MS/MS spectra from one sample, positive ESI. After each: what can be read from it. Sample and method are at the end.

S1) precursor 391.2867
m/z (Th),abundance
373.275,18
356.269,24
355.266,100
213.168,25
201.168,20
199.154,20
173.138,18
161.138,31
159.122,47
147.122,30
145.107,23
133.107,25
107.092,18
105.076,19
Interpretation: The ion is C24H39O4+. A better scan would help confirm this. Some main peaks are unassigned, so the spectrum may be mixed. tR 5.7 min.

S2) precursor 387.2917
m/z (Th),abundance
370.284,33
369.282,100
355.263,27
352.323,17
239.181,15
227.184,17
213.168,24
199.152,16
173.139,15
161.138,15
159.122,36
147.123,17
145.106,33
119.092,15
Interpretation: The ion is C25H39O3+. Some main peaks are unassigned, so the spectrum may be mixed. tR 5.7 min.

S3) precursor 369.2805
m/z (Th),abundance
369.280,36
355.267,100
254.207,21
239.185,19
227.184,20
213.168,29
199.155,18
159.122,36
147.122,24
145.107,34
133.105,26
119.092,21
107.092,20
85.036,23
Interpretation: Ion formula probably C25H37O2+. Some main peaks are unassigned, so the spectrum may be mixed. tR 5.7 min.

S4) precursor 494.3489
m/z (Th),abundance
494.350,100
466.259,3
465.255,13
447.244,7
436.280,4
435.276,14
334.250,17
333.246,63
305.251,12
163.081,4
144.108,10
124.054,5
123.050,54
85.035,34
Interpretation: Ion formula probably C28H48NO6+. tR 5.7 min.

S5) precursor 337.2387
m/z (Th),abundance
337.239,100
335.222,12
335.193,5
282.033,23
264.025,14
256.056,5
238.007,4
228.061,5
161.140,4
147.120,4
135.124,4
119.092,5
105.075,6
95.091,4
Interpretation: Ion formula probably C20H33O4+. A better scan would help confirm this. tR 5.7 min.

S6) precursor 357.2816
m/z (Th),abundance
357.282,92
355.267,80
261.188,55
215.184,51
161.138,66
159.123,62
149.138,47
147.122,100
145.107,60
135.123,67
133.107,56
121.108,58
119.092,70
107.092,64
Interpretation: Ion formula probably C24H37O2+. Some main peaks are unassigned, so the spectrum may be mixed. tR 5.7 min.

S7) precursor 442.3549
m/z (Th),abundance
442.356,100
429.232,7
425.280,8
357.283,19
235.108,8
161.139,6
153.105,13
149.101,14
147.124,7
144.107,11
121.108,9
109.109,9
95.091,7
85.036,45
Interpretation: Ion formula probably C25H48NO5+. A better scan would help confirm this. tR 5.8 min.

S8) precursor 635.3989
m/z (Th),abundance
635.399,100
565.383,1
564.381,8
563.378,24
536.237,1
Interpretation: Likely formula C30H60O12 ([M+Na]+, ion C30H60NaO12+). This ion alone may not settle the call. tR 5.8 min.

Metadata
Organism: Mus musculus
Acquired on: impact
Infection phase: post
Method: LC-MS C18 positive ESI, maXis Impact
Time: day 21 post-infection
Health: Chagas disease (infected)
Material: feces
Extract: 50% methanol
Latitude and longitude as deposited: 32.84 N, 117.26 W
Treatment: Trypanosoma cruzi infection (CL+Luc)
Repository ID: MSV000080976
